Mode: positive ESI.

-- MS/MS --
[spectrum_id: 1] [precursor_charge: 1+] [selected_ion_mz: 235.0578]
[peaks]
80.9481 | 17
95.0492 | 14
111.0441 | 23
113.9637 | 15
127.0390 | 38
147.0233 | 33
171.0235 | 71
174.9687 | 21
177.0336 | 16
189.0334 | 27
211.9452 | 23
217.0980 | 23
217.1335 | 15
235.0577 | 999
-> Ion formula C10H12NaO5+; adduct and structure open. This ion alone may not settle the call. RT = 0.8 min

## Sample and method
Source given for the study: environmental samples
Instrument: Q Exactive
Study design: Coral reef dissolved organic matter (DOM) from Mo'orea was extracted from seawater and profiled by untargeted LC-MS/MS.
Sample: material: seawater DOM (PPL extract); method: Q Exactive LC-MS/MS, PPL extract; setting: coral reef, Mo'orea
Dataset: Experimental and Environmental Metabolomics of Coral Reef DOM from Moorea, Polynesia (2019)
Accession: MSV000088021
